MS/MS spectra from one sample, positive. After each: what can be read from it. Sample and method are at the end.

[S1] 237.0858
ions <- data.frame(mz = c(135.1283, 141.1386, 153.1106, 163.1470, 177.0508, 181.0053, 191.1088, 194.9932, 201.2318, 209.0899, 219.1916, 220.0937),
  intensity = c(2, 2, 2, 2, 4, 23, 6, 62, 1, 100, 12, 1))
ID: Likely calcium adduct ion: CaC8H21O3S+. A better scan would help confirm this. It comes off at 9.2 min.

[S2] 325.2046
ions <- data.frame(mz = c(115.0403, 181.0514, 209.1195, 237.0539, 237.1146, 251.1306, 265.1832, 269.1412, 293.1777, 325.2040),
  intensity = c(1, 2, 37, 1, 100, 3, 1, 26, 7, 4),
  ann = c(NA, NA, "C12H17O3+ (C6H12O2 lost)", NA, "C13H17O4+ (C5H12O lost)", NA, NA, "C14H21O5+ (C4H8 lost)", "C17H25O4+ (CH4O lost)", "C18H29O5+ precursor"))
ID: Ion C18H29O5+, likely [M+H]+ of C18H28O5; structure open. It comes off at 9.2 min.

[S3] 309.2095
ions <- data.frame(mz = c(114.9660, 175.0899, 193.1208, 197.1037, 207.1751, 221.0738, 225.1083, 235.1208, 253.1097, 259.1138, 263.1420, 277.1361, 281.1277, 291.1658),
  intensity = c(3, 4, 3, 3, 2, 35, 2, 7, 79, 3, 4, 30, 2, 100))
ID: Composition C18H29O4+; not identified further. A better scan would help confirm this. Much of the strong signal is not assigned to this ion. It comes off at 9.3 min.

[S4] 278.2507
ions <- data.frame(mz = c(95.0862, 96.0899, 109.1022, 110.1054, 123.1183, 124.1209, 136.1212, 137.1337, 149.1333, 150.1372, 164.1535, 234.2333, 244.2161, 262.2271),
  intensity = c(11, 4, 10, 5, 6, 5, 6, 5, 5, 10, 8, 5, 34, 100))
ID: Composition C18H32NO+; not identified further. A better scan would help confirm this. It comes off at 9.3 min.

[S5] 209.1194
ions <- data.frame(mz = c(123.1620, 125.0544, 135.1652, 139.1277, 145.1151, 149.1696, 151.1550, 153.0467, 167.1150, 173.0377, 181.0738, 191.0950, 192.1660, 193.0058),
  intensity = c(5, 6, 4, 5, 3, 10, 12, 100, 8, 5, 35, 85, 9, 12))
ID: Composition C12H17O3+; not identified further. A better scan would help confirm this. Much of the strong signal is not assigned to this ion. It comes off at 9.4 min.

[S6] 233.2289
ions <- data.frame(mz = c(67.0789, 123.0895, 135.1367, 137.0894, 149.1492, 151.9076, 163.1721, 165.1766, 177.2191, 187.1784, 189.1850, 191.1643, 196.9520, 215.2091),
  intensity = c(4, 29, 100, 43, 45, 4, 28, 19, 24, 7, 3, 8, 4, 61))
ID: Composition C17H29+; not identified further. A better scan would help confirm this. Much of the strong signal is not assigned to this ion. It comes off at 9.5 min.

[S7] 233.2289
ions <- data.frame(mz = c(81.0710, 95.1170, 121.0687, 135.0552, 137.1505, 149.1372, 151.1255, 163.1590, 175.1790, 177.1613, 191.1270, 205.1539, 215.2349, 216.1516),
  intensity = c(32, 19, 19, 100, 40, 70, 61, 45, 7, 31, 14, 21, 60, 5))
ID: Composition C17H29+; not identified further. A better scan would help confirm this. Much of the strong signal is not assigned to this ion. It comes off at 9.5 min.

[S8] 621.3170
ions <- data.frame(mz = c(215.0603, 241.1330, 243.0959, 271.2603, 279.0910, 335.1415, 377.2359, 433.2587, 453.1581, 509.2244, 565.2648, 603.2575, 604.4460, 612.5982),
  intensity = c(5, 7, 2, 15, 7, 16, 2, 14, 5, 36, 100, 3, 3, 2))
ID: Composition C33H51O7P2+; not identified further. A better scan would help confirm this. It comes off at 9.8 min.

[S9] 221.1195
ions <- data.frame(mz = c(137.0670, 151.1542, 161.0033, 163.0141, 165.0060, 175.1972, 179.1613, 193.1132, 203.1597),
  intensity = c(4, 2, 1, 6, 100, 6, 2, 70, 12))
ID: Composition C13H17O3+; not identified further. A better scan would help confirm this. Much of the strong signal is not assigned to this ion. It comes off at 9.9 min.

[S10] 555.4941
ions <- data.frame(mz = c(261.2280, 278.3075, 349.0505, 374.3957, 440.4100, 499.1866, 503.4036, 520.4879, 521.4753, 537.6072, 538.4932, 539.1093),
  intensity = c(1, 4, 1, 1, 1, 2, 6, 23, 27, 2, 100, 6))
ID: Ion formula probably C36H63N2O2+. This ion alone may not settle the call. Much of the strong signal is not assigned to this ion. It comes off at 9.9 min.

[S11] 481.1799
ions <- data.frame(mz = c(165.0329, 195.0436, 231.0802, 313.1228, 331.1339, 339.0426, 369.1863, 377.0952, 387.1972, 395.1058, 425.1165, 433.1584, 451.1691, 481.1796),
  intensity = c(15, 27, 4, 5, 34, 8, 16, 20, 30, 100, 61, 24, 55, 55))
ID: Precursor loses CH2O to 451.1691, C4H8 to 425.1165. It comes off at 10.0 min.

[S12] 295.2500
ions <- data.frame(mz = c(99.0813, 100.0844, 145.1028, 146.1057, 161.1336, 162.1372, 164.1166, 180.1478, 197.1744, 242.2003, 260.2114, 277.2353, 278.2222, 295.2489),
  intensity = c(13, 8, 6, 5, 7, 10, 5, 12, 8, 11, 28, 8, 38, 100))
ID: Precursor loses NH3 to 278.2222, H2O + NH3 to 260.2114. Ranked ion formulas (unconfirmed): C14H32N4NaO+ 0.14. It comes off at 10.1 min.

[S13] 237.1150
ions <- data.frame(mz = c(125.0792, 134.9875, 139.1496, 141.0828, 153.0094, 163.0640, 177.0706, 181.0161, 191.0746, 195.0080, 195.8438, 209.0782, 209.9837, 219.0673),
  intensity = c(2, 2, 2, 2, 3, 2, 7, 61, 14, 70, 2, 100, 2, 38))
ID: Composition C13H17O4+; not identified further. A better scan would help confirm this. Much of the strong signal is not assigned to this ion. It comes off at 10.2 min.

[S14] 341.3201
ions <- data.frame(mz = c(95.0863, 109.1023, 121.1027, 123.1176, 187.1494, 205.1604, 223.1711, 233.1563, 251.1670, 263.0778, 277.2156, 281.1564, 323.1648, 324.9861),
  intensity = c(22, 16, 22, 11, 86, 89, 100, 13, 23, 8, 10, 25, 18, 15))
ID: Low-mass fragments fit 123.1176 C9H15+, 121.1027 C9H13+, 109.1023 C8H13+, 95.0863 C7H11+. Ranked ion formulas (unconfirmed): C20H41N2O2+ 0.14. It comes off at 10.2 min.

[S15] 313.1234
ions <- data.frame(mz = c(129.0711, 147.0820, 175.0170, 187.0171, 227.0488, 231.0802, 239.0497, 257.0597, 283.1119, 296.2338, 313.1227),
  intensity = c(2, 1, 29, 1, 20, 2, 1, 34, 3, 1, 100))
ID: Precursor loses C4H8 to 257.0597. Ranked ion formulas (unconfirmed): C15H22O5P+ 0.13. It comes off at 10.4 min.

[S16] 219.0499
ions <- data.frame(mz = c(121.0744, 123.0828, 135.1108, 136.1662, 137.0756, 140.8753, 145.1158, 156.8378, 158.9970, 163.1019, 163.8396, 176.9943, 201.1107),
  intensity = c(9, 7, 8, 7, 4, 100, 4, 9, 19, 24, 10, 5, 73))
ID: Composition C12H11O2S+; not identified further. A better scan would help confirm this. Much of the strong signal is not assigned to this ion. It comes off at 10.5 min.

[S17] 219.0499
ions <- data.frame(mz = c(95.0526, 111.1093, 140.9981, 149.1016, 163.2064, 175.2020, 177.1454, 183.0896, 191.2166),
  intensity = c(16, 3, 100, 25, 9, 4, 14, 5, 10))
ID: Composition C12H11O2S+; not identified further. A better scan would help confirm this. It comes off at 10.6 min.

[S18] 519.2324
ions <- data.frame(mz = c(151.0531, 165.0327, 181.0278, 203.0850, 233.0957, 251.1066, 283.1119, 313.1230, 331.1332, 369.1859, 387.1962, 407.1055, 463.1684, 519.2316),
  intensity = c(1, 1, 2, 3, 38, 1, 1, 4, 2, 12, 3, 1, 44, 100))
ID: Precursor loses C4H8 to 463.1684. Ranked ion formulas (unconfirmed): C24H41O8P2+ 0.30. It comes off at 10.6 min.

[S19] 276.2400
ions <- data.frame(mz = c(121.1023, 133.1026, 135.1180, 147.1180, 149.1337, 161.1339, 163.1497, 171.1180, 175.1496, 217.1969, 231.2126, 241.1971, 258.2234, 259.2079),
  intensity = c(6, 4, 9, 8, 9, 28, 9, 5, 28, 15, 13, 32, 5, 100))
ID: Not annotated. It comes off at 10.7 min.

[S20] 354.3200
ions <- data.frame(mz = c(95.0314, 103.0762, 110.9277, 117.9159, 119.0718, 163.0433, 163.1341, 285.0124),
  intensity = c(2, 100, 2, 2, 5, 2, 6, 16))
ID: Low-mass fragments fit 103.0762 C5H11O2+. It comes off at 10.7 min.

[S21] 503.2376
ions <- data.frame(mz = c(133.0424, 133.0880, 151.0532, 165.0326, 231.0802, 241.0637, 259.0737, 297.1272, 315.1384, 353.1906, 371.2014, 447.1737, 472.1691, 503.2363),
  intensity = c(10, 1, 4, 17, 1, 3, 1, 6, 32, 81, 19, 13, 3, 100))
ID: Precursor loses C4H8 to 447.1737. Ranked ion formulas (unconfirmed): C24H41O7P2+ 0.57. If right, neutral C24H40O7P2, [M+H]+. Under C24H41O7P2+: fragment formulas: 447.1737 C20H33O7P2+, 353.1906 C19H30O4P+, 297.1272 C15H22O4P+, 165.0326 C5H10O4P+, 151.0532 C5H12O3P+. It comes off at 10.8 min.

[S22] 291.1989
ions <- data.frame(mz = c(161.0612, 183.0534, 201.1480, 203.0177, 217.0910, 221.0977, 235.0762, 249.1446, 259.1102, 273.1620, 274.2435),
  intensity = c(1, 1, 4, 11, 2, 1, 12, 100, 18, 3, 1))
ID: Composition C18H27O3+; not identified further. A better scan would help confirm this. Much of the strong signal is not assigned to this ion. It comes off at 10.9 min.

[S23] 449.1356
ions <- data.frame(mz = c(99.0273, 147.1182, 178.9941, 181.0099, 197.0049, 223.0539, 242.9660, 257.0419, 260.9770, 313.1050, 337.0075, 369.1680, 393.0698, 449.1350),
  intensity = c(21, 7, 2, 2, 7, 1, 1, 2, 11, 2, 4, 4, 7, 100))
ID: Precursor loses HPO3 to 369.1680. Low-mass fragments fit 147.1182 C11H15+. It comes off at 11.1 min.

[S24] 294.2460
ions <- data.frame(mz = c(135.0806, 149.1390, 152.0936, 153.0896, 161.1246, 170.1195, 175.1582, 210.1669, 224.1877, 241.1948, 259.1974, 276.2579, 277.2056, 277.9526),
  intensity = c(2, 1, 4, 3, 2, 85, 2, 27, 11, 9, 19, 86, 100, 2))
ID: Composition C18H32NO2+; not identified further. A better scan would help confirm this. It comes off at 11.3 min.

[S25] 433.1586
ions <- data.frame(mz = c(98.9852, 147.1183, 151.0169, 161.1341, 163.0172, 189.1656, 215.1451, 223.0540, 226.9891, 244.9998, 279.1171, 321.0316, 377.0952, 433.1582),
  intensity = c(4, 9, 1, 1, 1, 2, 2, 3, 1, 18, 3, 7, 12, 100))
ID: Precursor loses C4H8 to 377.0952. Low-mass fragments fit 161.1341 C12H17+, 147.1183 C11H15+. Ranked ion formulas (unconfirmed): C19H31O7P2+ 0.14. It comes off at 11.3 min.

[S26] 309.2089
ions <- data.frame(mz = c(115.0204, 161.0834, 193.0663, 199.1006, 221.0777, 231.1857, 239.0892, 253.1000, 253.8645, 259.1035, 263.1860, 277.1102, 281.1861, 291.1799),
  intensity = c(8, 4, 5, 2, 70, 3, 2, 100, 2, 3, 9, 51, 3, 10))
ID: Composition C18H29O4+; not identified further. A better scan would help confirm this. Much of the strong signal is not assigned to this ion. It comes off at 11.5 min.

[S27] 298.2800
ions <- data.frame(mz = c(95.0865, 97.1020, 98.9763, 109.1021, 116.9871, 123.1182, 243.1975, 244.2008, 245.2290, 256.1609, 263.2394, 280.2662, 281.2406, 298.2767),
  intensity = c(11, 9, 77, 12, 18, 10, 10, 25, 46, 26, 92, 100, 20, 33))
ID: Low-mass fragments fit 97.1020 C7H13+, 95.0865 C7H11+. It comes off at 11.8 min.

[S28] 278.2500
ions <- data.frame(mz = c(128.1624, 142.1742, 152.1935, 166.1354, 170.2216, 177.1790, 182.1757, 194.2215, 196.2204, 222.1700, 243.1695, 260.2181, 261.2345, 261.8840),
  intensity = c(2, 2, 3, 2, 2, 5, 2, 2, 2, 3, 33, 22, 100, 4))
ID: Composition C18H32NO+; not identified further. A better scan would help confirm this. Much of the strong signal is not assigned to this ion. It comes off at 12.1 min.

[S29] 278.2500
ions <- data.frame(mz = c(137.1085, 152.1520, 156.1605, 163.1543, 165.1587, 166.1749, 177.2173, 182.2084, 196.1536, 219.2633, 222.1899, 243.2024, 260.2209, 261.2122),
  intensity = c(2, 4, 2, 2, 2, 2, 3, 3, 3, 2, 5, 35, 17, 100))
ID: Composition C18H32NO+; not identified further. A better scan would help confirm this. Much of the strong signal is not assigned to this ion. It comes off at 12.2 min.

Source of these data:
Source: Mus musculus
Acquired on: LTQ Orbitrap Velos
Preparation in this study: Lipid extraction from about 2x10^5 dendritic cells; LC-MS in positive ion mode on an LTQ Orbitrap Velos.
Sample: time: 24 h; material: dendritic cells; treatment: mock inoculum; method: lipidomics, positive mode, LTQ Orbitrap Velos
Project: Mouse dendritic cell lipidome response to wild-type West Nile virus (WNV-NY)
Tags: omics, proteomics, West Nile virus
